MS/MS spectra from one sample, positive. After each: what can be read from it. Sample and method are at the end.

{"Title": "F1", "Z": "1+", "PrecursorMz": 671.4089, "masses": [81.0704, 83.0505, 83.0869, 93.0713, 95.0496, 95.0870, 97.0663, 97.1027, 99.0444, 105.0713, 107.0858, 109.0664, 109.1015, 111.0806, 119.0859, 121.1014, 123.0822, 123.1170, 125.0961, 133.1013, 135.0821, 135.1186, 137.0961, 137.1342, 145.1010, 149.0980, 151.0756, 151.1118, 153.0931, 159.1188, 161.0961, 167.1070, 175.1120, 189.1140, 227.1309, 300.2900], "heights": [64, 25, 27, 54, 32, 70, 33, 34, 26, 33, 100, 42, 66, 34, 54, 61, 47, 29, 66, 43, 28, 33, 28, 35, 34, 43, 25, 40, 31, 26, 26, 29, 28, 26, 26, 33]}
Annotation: Small ions: 167.1070 C10H15O2+, 151.1118 C10H15O+, 145.1010 C11H13+, 137.0961 C9H13O+, 133.1013 C10H13+, 125.0961 C8H13O+, 123.1170 C9H15+, 121.1014 C9H13+, 119.0859 C9H11+, 111.0806 C7H11O+, 109.1015 C8H13+, 107.0858 C8H11+, 99.0444 C5H7O2+, 95.0496 C6H7O+, 81.0704 C6H9+. It comes off at 5.1 min.

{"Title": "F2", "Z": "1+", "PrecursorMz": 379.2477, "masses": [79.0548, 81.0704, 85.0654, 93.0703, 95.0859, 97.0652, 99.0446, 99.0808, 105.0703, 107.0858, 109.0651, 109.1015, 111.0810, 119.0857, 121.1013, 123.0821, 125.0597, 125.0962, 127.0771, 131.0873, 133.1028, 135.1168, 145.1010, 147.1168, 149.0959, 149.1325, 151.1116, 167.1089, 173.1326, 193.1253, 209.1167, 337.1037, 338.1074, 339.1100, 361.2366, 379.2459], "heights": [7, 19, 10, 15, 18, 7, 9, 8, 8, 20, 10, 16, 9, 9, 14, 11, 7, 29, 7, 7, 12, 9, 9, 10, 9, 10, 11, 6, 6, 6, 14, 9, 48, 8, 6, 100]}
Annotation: Mass differences fit H2O to 361.2366. Small ions: 173.1326 C13H17+, 151.1116 C10H15O+, 149.1325 C11H17+, 149.0959 C10H13O+, 147.1168 C11H15+, 145.1010 C11H13+, 135.1168 C10H15+, 125.0962 C8H13O+, 125.0597 C7H9O2+, 121.1013 C9H13+, 119.0857 C9H11+, 111.0810 C7H11O+, 109.1015 C8H13+, 109.0651 C7H9O+, 107.0858 C8H11+, 105.0703 C8H9+, 99.0808 C6H11O+, 99.0446 C5H7O2+, 97.0652 C6H9O+, 95.0859 C7H11+, 93.0703 C7H9+, 85.0654 C5H9O+, 81.0704 C6H9+, 79.0548 C6H7+. It comes off at 5.1 min.

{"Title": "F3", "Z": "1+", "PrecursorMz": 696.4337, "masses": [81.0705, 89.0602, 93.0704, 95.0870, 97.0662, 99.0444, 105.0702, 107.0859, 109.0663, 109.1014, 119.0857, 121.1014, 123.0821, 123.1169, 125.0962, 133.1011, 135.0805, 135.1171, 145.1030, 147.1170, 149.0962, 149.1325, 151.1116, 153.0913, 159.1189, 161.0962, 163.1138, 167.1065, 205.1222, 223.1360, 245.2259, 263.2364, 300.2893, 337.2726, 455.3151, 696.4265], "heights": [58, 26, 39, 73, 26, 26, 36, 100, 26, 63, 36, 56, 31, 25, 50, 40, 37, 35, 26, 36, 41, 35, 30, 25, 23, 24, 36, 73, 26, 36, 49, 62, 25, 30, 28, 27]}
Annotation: Tentative composition C37H62NO11+. It comes off at 5.1 min.
Peak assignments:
  696.4265: C37H62NO11+ (precursor)
  455.3151: C29H43O4+
  300.2893: C18H38NO2+
  263.2364: C18H31O+
  245.2259: C18H29+
  223.1360: C16H17N+•
  205.1222: C13H17O2+
  167.1065: C10H15O2+
  161.0962: C11H13O+
  153.0913: C9H13O2+
  151.1116: C10H15O+
  149.1325: C11H17+
  149.0962: C10H13O+
  147.1170: C11H15+
  135.1171: C10H15+
  135.0805: C9H11O+
  133.1011: C10H13+
  125.0962: C8H13O+
  123.1169: C9H15+
  121.1014: C9H13+
  119.0857: C9H11+
  109.1014: C8H13+
  107.0859: C8H11+
  105.0702: C8H9+
  99.0444: C5H7O2+
  93.0704: C7H9+
  81.0705: C6H9+

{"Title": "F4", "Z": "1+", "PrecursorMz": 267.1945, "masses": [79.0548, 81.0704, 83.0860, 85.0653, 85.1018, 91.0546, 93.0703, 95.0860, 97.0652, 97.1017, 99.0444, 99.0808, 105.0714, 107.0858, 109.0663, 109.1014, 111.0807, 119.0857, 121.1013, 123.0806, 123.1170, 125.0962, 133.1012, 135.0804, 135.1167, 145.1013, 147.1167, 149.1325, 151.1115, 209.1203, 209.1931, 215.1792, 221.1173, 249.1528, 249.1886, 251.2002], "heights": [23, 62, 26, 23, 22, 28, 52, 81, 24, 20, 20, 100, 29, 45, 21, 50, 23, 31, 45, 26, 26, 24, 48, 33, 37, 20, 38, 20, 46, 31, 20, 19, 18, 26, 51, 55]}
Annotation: Tentative composition C16H27O3+. This scan alone may not settle the call. It comes off at 5.1 min.
Peak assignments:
  151.1115: C10H15O+
  149.1325: C11H17+
  147.1167: C11H15+
  145.1013: C11H13+
  135.1167: C10H15+
  135.0804: C9H11O+
  133.1012: C10H13+
  125.0962: C8H13O+
  123.1170: C9H15+
  123.0806: C8H11O+
  121.1013: C9H13+
  119.0857: C9H11+
  111.0807: C7H11O+
  109.1014: C8H13+
  107.0858: C8H11+
  99.0808: C6H11O+
  99.0444: C5H7O2+
  97.1017: C7H13+
  97.0652: C6H9O+
  95.0860: C7H11+
  93.0703: C7H9+
  91.0546: C7H7+
  85.1018: C6H13+
  85.0653: C5H9O+
  83.0860: C6H11+
  81.0704: C6H9+
  79.0548: C6H7+

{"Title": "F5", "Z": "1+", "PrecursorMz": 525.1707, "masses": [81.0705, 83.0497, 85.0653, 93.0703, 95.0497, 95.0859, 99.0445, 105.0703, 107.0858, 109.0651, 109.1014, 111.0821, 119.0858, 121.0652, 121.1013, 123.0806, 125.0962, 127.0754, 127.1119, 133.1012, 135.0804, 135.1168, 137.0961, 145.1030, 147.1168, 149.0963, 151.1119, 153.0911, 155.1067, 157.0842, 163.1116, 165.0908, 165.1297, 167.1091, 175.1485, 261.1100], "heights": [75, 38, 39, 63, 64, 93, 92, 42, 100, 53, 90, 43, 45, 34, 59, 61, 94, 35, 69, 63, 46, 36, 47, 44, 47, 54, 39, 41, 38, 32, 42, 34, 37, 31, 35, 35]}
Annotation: C26H30NaO10+; most likely C26H30O10 as [M+Na]+. No structure assigned. Another ion of the same compound would help confirm this. It comes off at 5.1 min.
Peak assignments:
  261.1100: C13H18NaO4+
  175.1485: C13H19+
  165.0908: C10H13O2+
  163.1116: C11H15O+
  157.0842: C6H14NaO3+
  155.1067: C9H15O2+
  153.0911: C9H13O2+
  151.1119: C10H15O+
  149.0963: C10H13O+
  147.1168: C11H15+
  137.0961: C9H13O+
  135.1168: C10H15+
  135.0804: C9H11O+
  133.1012: C10H13+
  127.1119: C8H15O+
  127.0754: C7H11O2+
  125.0962: C8H13O+
  123.0806: C8H11O+
  121.1013: C9H13+
  121.0652: C8H9O+
  119.0858: C9H11+
  109.1014: C8H13+
  109.0651: C7H9O+
  107.0858: C8H11+
  105.0703: C8H9+
  99.0445: C5H7O2+
  95.0859: C7H11+
  95.0497: C6H7O+
  93.0703: C7H9+
  85.0653: C5H9O+
  83.0497: C5H7O+
  81.0705: C6H9+

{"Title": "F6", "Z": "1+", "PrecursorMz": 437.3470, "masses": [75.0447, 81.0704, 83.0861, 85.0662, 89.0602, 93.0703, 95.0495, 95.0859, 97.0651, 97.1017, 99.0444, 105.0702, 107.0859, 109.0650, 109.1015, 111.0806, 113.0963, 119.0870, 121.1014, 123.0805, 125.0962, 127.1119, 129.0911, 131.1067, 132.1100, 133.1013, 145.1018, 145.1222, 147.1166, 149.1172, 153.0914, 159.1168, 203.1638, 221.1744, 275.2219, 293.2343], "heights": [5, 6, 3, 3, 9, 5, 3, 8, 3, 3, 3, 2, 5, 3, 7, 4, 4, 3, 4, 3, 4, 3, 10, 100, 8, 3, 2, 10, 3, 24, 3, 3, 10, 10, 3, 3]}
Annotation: C23H49O7+; most likely C23H48O7 as [M+H]+. No structure assigned. This scan alone may not settle the call. It comes off at 5.1 min.
Structure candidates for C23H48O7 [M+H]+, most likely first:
  0.47 CCCCCCCCCCCOCCOCCOCCOCCOCCOCCO
  0.53 something else
Peak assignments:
  221.1744: C11H25O4+
  203.1638: C11H23O3+
  149.1172: C7H17O3+
  145.1222: C8H17O2+
  131.1067: C7H15O2+
  129.0911: C7H13O2+
  109.1015: C8H13+
  107.0859: C8H11+
  95.0859: C7H11+
  93.0703: C7H9+
  89.0602: C4H9O2+
  81.0704: C6H9+
  75.0447: C3H7O2+

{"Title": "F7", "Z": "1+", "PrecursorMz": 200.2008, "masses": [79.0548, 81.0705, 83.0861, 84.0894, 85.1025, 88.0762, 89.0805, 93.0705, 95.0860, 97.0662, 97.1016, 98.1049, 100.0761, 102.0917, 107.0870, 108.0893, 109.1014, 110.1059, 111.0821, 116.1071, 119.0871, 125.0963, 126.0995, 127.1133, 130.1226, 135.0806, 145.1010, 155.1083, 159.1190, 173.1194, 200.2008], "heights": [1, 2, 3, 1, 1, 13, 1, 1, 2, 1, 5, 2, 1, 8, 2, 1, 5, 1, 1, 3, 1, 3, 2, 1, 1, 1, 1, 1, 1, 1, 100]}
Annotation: Likely Dodecanamide, CCCCCCCCCCCC(N)=O or a close isomer (C12H25NO, [M+H]+). It comes off at 5.1 min.
Structure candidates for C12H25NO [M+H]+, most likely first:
  0.72 Dodecanamide, CCCCCCCCCCCC(N)=O
  0.28 something else
Peak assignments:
  200.2008: C12H26NO+ (precursor)
  130.1226: C7H16NO+ loss of C5H10
  116.1071: C6H14NO+ loss of C6H12
  109.1014: C8H13+ loss of C4H13NO
  102.0917: C5H12NO+ loss of C7H14
  100.0761: C5H10NO+
  97.1016: C7H13+
  95.0860: C7H11+
  93.0705: C7H9+
  88.0762: C4H10NO+
  83.0861: C6H11+
  81.0705: C6H9+
  79.0548: C6H7+

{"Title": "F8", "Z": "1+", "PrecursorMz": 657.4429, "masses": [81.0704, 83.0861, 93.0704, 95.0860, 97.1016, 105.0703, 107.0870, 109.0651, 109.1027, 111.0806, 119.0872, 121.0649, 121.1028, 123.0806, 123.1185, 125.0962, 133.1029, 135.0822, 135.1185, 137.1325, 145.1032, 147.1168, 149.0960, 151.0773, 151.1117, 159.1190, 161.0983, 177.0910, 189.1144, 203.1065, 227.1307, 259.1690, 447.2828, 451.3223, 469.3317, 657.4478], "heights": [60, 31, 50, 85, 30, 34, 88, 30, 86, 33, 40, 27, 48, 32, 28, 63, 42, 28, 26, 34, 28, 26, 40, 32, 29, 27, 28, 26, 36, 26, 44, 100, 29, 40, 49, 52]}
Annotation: Small ions: 151.1117 C10H15O+, 149.0960 C10H13O+, 147.1168 C11H15+, 137.1325 C10H17+, 125.0962 C8H13O+, 123.0806 C8H11O+, 121.0649 C8H9O+, 111.0806 C7H11O+, 109.0651 C7H9O+, 105.0703 C8H9+, 97.1016 C7H13+, 95.0860 C7H11+, 93.0704 C7H9+, 83.0861 C6H11+, 81.0704 C6H9+. It comes off at 5.1 min.

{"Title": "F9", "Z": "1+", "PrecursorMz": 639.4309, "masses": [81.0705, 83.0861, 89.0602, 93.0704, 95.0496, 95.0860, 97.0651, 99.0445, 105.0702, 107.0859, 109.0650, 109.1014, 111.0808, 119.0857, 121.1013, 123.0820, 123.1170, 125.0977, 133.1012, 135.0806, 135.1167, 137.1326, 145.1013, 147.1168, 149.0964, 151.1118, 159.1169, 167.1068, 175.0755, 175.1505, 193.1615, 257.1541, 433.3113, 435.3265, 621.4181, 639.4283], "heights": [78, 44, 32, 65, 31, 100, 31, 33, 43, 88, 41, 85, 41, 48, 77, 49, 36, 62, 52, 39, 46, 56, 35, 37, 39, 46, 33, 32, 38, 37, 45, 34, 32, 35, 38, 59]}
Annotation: Candidate ion formulas, none certain: C32H63O12+ (score 0.79, explains 86%); C45H55N2O+ (score 0.17, explains 86%). The first would be C32H62O12 as [M+H]+. Assuming C32H63O12+: fragments: 257.1541 C17H21O2+, 175.0755 C11H11O2+, 167.1068 C10H15O2+, 159.1169 C12H15+, 151.1118 C10H15O+, 149.0964 C10H13O+, 147.1168 C11H15+, 145.1013 C11H13+, 137.1326 C10H17+, 135.1167 C10H15+, 135.0806 C9H11O+, 133.1012 C10H13+, 123.1170 C9H15+, 121.1013 C9H13+, 119.0857 C9H11+, 111.0808 C7H11O+, 109.1014 C8H13+, 109.0650 C7H9O+, 107.0859 C8H11+, 105.0702 C8H9+, 99.0445 C5H7O2+, 97.0651 C6H9O+, 95.0860 C7H11+, 95.0496 C6H7O+, 93.0704 C7H9+, 89.0602 C4H9O2+, 83.0861 C6H11+, 81.0705 C6H9+. It comes off at 5.2 min.

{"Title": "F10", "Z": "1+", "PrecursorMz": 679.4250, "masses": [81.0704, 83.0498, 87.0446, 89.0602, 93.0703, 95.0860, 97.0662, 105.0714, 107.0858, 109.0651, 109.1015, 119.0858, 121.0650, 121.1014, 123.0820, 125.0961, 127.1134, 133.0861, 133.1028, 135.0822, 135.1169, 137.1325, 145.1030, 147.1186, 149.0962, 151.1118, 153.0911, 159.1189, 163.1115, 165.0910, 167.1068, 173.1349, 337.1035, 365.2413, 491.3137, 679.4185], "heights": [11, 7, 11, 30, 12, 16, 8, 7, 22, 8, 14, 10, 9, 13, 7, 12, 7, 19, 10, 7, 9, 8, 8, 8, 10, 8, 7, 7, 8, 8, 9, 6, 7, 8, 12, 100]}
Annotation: Small ions: 151.1118 C10H15O+, 149.0962 C10H13O+, 137.1325 C10H17+, 135.1169 C10H15+, 133.0861 C6H13O3+, 125.0961 C8H13O+, 121.1014 C9H13+, 121.0650 C8H9O+, 119.0858 C9H11+, 109.1015 C8H13+, 109.0651 C7H9O+, 107.0858 C8H11+, 95.0860 C7H11+, 93.0703 C7H9+, 89.0602 C4H9O2+, 87.0446 C4H7O2+, 83.0498 C5H7O+, 81.0704 C6H9+. It comes off at 5.2 min.

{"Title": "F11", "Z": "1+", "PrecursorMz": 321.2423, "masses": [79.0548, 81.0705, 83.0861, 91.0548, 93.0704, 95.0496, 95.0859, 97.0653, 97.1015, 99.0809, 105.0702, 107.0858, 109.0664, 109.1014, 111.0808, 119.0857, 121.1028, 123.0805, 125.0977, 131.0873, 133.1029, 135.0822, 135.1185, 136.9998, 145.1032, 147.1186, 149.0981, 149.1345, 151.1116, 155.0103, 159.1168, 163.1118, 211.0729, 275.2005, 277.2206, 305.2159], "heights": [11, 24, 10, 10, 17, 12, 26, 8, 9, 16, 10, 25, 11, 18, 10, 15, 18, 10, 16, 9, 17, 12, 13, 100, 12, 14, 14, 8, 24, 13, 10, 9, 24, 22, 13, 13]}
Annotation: Ion formula C20H33O3+; adduct and structure open. This scan alone may not settle the call. Much of the strong signal is not assigned to this ion. It comes off at 5.2 min.

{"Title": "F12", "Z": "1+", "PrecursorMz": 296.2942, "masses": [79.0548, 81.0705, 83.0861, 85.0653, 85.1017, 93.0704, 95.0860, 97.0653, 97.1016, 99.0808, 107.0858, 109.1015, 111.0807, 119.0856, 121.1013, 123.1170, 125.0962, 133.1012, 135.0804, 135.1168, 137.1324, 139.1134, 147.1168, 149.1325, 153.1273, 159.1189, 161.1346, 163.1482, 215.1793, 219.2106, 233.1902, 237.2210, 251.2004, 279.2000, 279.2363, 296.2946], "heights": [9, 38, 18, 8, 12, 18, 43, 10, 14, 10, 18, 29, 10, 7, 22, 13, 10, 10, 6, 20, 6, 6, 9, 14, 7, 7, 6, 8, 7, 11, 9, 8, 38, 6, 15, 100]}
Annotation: Tentative composition C19H38NO+. This scan alone may not settle the call. It comes off at 5.2 min.
Peak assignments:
  296.2946: C19H38NO+ (precursor)
  237.2210: C16H29O+ loss of C3H9N
  219.2106: C16H27+ loss of C3H11NO
  153.1273: C10H17O+
  149.1325: C11H17+
  147.1168: C11H15+
  137.1324: C10H17+
  135.1168: C10H15+
  133.1012: C10H13+
  125.0962: C8H13O+
  123.1170: C9H15+
  121.1013: C9H13+
  119.0856: C9H11+
  111.0807: C7H11O+
  109.1015: C8H13+
  107.0858: C8H11+
  99.0808: C6H11O+
  97.1016: C7H13+
  97.0653: C6H9O+
  95.0860: C7H11+
  93.0704: C7H9+
  85.1017: C6H13+
  85.0653: C5H9O+
  83.0861: C6H11+
  81.0705: C6H9+
  79.0548: C6H7+

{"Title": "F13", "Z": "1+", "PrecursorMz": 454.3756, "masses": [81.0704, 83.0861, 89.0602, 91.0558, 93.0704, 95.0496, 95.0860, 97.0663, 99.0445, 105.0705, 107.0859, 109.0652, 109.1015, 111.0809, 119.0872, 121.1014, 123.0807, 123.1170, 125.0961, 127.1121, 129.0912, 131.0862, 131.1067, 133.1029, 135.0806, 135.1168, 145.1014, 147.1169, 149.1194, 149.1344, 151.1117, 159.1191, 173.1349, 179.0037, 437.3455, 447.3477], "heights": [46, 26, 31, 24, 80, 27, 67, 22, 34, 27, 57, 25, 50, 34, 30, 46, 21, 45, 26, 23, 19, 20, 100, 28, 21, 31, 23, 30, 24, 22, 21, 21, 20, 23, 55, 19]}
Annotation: Tentative composition C23H52NO7+. This scan alone may not settle the call. It comes off at 5.2 min.
Peak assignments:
  151.1117: C10H15O+
  147.1169: C11H15+
  145.1014: C11H13+
  135.1168: C10H15+
  135.0806: C9H11O+
  131.1067: C7H15O2+
  131.0862: C10H11+
  129.0912: C7H13O2+
  127.1121: C8H15O+
  125.0961: C8H13O+
  123.1170: C9H15+
  123.0807: C8H11O+
  121.1014: C9H13+
  111.0809: C7H11O+
  109.1015: C8H13+
  109.0652: C7H9O+
  107.0859: C8H11+
  105.0705: C8H9+
  99.0445: C5H7O2+
  95.0860: C7H11+
  95.0496: C6H7O+
  93.0704: C7H9+
  89.0602: C4H9O2+
  83.0861: C6H11+
  81.0704: C6H9+

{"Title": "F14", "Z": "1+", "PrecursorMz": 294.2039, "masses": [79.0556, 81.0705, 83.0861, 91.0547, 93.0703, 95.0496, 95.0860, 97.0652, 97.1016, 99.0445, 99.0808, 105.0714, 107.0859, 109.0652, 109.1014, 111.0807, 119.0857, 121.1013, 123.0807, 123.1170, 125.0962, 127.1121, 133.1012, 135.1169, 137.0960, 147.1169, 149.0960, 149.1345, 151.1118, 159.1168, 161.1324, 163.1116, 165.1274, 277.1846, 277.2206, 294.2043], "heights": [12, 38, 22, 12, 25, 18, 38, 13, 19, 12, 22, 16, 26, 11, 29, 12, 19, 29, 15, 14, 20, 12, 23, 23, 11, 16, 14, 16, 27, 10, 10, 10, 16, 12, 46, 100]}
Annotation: C15H29NNaO3+; most likely C15H29NO3 as [M+Na]+. No structure assigned. It comes off at 5.2 min.
Peak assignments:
  294.2043: C15H29NNaO3+ (precursor)
  165.1274: C11H17O+
  161.1324: C12H17+
  159.1168: C12H15+
  151.1118: C10H15O+
  149.0960: C10H13O+
  147.1169: C11H15+
  137.0960: C9H13O+
  135.1169: C10H15+
  133.1012: C10H13+
  127.1121: C8H15O+
  125.0962: C8H13O+
  123.1170: C9H15+
  123.0807: C8H11O+
  121.1013: C9H13+
  119.0857: C9H11+
  111.0807: C7H11O+
  109.1014: C8H13+
  109.0652: C7H9O+
  107.0859: C8H11+
  99.0808: C6H11O+
  99.0445: C5H7O2+
  97.1016: C7H13+
  97.0652: C6H9O+
  95.0860: C7H11+
  95.0496: C6H7O+
  93.0703: C7H9+
  91.0547: C7H7+
  83.0861: C6H11+
  81.0705: C6H9+

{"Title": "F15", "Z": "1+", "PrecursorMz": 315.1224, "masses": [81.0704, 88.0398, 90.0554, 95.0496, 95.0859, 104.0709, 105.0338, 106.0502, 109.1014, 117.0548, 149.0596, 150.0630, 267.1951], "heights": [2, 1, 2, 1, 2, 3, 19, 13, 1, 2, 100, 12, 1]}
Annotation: Likely Diethylene glycol dibenzoate, O=C(OCCOCCOC(=O)c1ccccc1)c1ccccc1 or a close isomer (C18H18O5, [M+H]+). It comes off at 5.2 min.
Structure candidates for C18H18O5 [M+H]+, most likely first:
  0.42 Diethylene glycol dibenzoate, O=C(OCCOCCOC(=O)c1ccccc1)c1ccccc1
  0.58 something else
Peak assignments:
  149.0596: C9H9O2+
  105.0338: C7H5O+

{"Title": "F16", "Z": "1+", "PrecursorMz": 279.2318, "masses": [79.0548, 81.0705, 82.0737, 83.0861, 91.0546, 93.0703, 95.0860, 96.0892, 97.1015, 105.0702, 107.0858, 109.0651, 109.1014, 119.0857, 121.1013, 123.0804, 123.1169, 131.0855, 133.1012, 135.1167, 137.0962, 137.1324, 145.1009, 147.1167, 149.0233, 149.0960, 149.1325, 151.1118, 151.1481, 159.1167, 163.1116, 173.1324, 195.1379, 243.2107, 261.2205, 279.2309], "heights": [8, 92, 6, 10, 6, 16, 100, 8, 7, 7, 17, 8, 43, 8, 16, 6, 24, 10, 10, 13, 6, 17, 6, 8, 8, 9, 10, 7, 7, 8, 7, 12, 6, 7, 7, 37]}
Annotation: Probably FA 18:3, C18H30O2, as [M+H]+. It comes off at 5.2 min.
Peak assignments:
  279.2309: C18H31O2+ (precursor)
  243.2107: C18H27+ loss of 2 H2O
  195.1379: C12H19O2+ loss of C6H12
  163.1116: C11H15O+
  151.1481: C11H19+
  151.1118: C10H15O+
  149.1325: C11H17+
  149.0960: C10H13O+
  147.1167: C11H15+
  145.1009: C11H13+
  137.1324: C10H17+
  137.0962: C9H13O+
  135.1167: C10H15+
  133.1012: C10H13+
  131.0855: C10H11+
  123.1169: C9H15+
  123.0804: C8H11O+
  121.1013: C9H13+
  119.0857: C9H11+
  109.1014: C8H13+
  109.0651: C7H9O+
  107.0858: C8H11+
  105.0702: C8H9+
  97.1015: C7H13+
  95.0860: C7H11+
  93.0703: C7H9+
  91.0546: C7H7+
  83.0861: C6H11+
  81.0705: C6H9+
  79.0548: C6H7+

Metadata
Listed for the study as a whole: Homo sapiens, environmental samples
Instrument: Orbitrap (Q-Exactive)
Study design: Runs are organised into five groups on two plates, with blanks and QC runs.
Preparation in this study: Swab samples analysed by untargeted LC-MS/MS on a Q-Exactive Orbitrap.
Material: swab
